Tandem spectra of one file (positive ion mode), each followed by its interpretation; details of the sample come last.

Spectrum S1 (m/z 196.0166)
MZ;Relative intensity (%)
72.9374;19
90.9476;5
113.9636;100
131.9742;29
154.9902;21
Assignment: Reads as inorganic or metal-containing ion. Confidence 0.80. Elutes at 6.1 min.

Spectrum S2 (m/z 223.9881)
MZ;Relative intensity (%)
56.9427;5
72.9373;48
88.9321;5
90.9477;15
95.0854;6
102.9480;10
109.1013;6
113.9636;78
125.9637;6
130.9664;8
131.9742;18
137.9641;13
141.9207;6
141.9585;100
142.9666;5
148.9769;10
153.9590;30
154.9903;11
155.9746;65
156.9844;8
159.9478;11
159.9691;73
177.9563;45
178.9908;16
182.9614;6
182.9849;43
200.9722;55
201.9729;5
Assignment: Reads as inorganic or metal-containing ion. Confidence 0.80. Elutes at 6.1 min.

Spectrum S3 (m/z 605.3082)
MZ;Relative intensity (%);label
67.0545;18;C5H7+
79.0544;13;C6H7+
81.0700;29;C6H9+
93.0699;19;C7H9+
95.0855;30;C7H11+
98.9841;42;H4O4P+
104.1068;12;
105.0700;10;C8H9+
107.0856;20;C8H11+
109.0286;9;C6H5O2+
109.1012;16;C8H13+
119.0855;8;C9H11+
121.1012;24;C9H13+
131.0856;13;C10H11+
133.1010;9;C10H13+
135.1168;17;C10H15+
145.1010;10;C11H13+
149.1329;10;C11H17+
155.0104;100;C3H8O5P+
159.1168;10;C12H15+
173.1328;9;C13H17+
177.1638;10;C13H21+
187.1479;10;C14H19+
271.2419;30;C20H31+
289.2521;44;C20H33O+
317.0631;11;C9H18O10P+
345.2793;8;C23H37O2+
363.2892;46;C23H39O3+
Assignment: Ion formula probably C29H50O11P+. Confidence 0.71. Elutes at 6.1 min.

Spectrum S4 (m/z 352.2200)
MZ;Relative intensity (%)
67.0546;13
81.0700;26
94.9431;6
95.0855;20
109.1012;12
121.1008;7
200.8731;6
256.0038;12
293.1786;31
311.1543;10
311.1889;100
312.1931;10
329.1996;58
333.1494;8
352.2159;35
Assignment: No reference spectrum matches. Formula: undetermined. Low-mass fragments fit 121.1008 C9H13+, 109.1012 C8H13+, 95.0855 C7H11+, 81.0700 C6H9+, 67.0546 C5H7+. Elutes at 6.2 min.

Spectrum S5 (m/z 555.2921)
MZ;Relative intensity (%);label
57.0704;16;C4H9+
67.0546;4;C5H7+
69.0702;4;C5H9+
71.0858;14;C5H11+
81.0337;4;
81.0701;9;C6H9+
83.0856;9;C6H11+
85.1013;9;C6H13+
95.0854;16;C7H11+
97.1011;7;C7H13+
98.9842;26;H4O4P+
104.1069;7;
109.0284;4;C6H5O2+
109.1011;8;C8H13+
123.1168;3;
155.0103;100;C3H8O5P+
239.2376;7;C16H31O+
313.2730;56;C19H37O3+
314.2751;6;
317.0626;4;
Assignment: Likely the lipid LPI 16:0 (C25H49O12P, [M+H-H2O]+). Confidence 0.83. Elutes at 6.1 min.

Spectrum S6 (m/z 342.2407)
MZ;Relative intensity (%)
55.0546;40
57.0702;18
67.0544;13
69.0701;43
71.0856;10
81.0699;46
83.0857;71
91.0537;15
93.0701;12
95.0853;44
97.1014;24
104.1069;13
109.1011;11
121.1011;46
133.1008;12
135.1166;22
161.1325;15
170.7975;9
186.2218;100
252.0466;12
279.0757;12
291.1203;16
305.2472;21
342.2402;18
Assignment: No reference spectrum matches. Formula: undetermined. Low-mass fragments fit 161.1325 C12H17+, 135.1166 C10H15+, 133.1008 C10H13+, 121.1011 C9H13+, 109.1011 C8H13+, 104.1069 C5H14NO+, 97.1014 C7H13+, 95.0853 C7H11+, 93.0701 C7H9+, 91.0537 C7H7+, 83.0857 C6H11+, 81.0699 C6H9+, 71.0856 C5H11+, 69.0701 C5H9+, 67.0544 C5H7+, 57.0702 C4H9+, 55.0546 C4H7+. Elutes at 6.0 min.

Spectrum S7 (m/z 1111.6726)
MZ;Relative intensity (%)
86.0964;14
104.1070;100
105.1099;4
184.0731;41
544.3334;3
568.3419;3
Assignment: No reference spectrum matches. Formula: undetermined. Low-mass fragments fit 104.1070 C5H14NO+, 86.0964 C5H12N+. Elutes at 6.1 min.

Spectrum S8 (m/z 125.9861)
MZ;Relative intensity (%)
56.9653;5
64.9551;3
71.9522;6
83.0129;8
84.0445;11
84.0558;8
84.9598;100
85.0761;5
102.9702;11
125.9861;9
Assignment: Likely calcium adduct ion: CaC3H4NO2+. Confidence 0.65. Elutes at 6.2 min.

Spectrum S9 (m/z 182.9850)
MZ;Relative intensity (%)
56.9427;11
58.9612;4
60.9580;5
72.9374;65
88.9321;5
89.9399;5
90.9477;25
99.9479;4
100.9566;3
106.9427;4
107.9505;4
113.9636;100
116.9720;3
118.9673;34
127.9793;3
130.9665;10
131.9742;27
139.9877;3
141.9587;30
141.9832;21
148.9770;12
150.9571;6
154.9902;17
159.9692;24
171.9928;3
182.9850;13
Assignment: Reads as inorganic or metal-containing ion. Confidence 0.80. Elutes at 6.1 min.

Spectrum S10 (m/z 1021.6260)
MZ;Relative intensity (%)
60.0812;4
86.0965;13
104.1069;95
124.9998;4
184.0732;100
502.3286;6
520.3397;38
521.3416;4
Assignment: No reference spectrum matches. Formula: undetermined. Low-mass fragments fit 104.1069 C5H14NO+, 86.0965 C5H12N+. Elutes at 6.1 min.

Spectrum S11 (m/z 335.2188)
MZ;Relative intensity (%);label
57.0702;2;C4H9+
58.9202;1;
67.0546;1;C5H7+
71.0855;1;C5H11+
81.0695;4;C6H9+
83.0850;1;C6H11+
84.9596;2;
95.0854;2;C7H11+
101.9415;1;
109.1007;1;C8H13+
121.1004;1;C9H13+
140.1262;1;
149.1332;2;C11H17+
164.8815;1;
201.0055;1;
233.1522;2;
233.2740;1;
247.0337;1;
303.2057;1;
317.2075;1;C18H30NaO3+ loss of H2O
335.2182;100;C18H32NaO4+ precursor
Assignment: Ion formula probably C18H32NaO4+. Confidence 0.73. Elutes at 6.1 min.

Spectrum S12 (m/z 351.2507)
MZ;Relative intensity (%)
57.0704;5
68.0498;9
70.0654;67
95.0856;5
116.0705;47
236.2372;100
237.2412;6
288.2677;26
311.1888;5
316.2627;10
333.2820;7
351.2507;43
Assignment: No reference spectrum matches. Formula: undetermined. Low-mass fragments fit 116.0705 C5H10NO2+, 95.0856 C7H11+, 70.0654 C4H8N+, 68.0498 C4H6N+. Elutes at 6.2 min.

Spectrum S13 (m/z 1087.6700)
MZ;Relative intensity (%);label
60.0812;4;C3H10N+
86.0965;18;C5H12N+
104.1069;100;C5H14NO+
105.1101;3;
124.9997;5;C2H6O4P+
184.0732;87;C5H15NO4P+
520.3387;4;
526.3287;3;
544.3393;16;
Assignment: Ion formula probably C56H101N2O14P2+. Confidence 0.59. Elutes at 6.1 min.

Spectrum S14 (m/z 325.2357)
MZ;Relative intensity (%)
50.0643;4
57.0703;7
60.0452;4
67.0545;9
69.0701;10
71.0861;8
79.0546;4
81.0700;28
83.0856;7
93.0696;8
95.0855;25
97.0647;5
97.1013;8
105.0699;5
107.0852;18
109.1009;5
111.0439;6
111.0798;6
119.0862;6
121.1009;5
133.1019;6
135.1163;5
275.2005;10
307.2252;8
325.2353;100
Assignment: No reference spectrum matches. Formula: undetermined. Losses from the precursor: H2O to 307.2252. Low-mass fragments fit 135.1163 C10H15+, 121.1009 C9H13+, 111.0439 C6H7O2+, 109.1009 C8H13+, 107.0852 C8H11+, 105.0699 C8H9+, 97.1013 C7H13+, 97.0647 C6H9O+, 95.0855 C7H11+, 93.0696 C7H9+, 83.0856 C6H11+, 81.0700 C6H9+, 79.0546 C6H7+, 71.0861 C5H11+, 69.0701 C5H9+, 67.0545 C5H7+, 57.0703 C4H9+. Elutes at 6.0 min.

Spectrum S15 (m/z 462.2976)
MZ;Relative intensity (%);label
55.0547;4;C4H7+
62.0606;4;
67.0546;19;C5H7+
69.0701;12;C5H9+
70.0655;8;C4H8N+
79.0544;4;C6H7+
81.0700;29;C6H9+
83.0857;13;C6H11+
84.0808;8;C5H10N+
93.0698;15;C7H9+
95.0854;22;C7H11+
98.9840;5;H4O4P+
107.0854;5;C8H11+
109.1011;8;C8H13+
121.1014;6;C9H13+
135.1165;15;C10H15+
142.0267;4;C2H9NO4P+
155.0100;5;C3H8O5P+
180.1749;5;C12H22N+
247.2430;5;C18H31+
290.2837;83;C20H36N+
291.2882;13;
308.2944;100;C20H38NO+
309.2984;6;
388.2626;13;C20H39NO4P+ loss of C3H6O2
444.2867;52;C23H43NO5P+ loss of H2O
453.1500;4;
462.2977;49;C23H45NO6P+ precursor
Assignment: Likely the lipid LPE O-18:3 (C23H44NO6P, [M+H]+). Confidence 0.84. Elutes at 6.2 min.

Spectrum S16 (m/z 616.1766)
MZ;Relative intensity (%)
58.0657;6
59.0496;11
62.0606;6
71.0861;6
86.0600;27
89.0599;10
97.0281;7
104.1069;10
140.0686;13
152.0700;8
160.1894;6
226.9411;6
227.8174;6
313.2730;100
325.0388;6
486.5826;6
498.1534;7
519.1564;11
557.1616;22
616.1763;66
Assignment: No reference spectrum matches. Ranked ion formulas (unconfirmed): C24H36NNaO14P+ 0.08. Low-mass fragments fit 104.1069 C5H14NO+, 97.0281 C5H5O2+, 89.0599 C4H9O2+, 86.0600 C4H8NO+, 71.0861 C5H11+, 62.0606 C2H8NO+, 59.0496 C3H7O+, 58.0657 C3H8N+. Elutes at 6.0 min.

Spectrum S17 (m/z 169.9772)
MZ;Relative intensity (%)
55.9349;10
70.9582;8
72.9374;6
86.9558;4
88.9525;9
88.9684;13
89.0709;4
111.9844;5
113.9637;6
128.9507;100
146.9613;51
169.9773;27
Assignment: Reads as inorganic or metal-containing ion. Confidence 0.80. Elutes at 6.2 min.

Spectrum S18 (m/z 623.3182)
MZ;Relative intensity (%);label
55.0547;8;C4H7+
59.0497;9;C3H7O+
67.0546;27;C5H7+
69.0701;8;C5H9+
79.0544;19;C6H7+
81.0701;36;C6H9+
91.0543;14;C7H7+
93.0699;30;C7H9+
95.0855;29;C7H11+
98.9842;42;H4O4P+
104.1071;19;
107.0854;24;C8H11+
109.1012;18;C8H13+
119.0858;15;C9H11+
121.1013;23;C9H13+
131.0859;8;C10H11+
133.1009;9;C10H13+
135.1167;18;C10H15+
145.1013;8;C11H13+
147.1166;7;C11H15+
155.0102;42;C3H8O5P+
163.1488;7;C12H19+
173.0209;7;C3H10O6P+
271.2422;9;C20H31+
289.2522;20;C20H33O+
317.0622;7;C9H18O10P+
363.2892;100;C23H39O3+
364.2934;7;
Assignment: Likely the lipid LPI 20:3 (C29H51O12P, [M+H]+). Confidence 0.72. Elutes at 6.1 min.

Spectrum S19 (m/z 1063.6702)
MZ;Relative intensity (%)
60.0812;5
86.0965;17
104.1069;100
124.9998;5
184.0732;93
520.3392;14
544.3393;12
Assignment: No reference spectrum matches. Formula: undetermined. Low-mass fragments fit 104.1069 C5H14NO+, 86.0965 C5H12N+, 60.0812 C3H10N+. Elutes at 6.1 min.

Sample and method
Species: Mus musculus
MS platform: Q Exactive
Study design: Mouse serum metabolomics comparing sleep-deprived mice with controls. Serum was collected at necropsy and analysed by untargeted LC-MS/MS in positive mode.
Run details: method: C18 reverse phase, positive mode, Q Exactive; treatment: sleep deprivation; strain: C57BL/6N; extract: methanol-water (4:1); material: serum
Data set: ONR Primary - plasma
Tags: sleep, GNPS, plasma, metabolomics
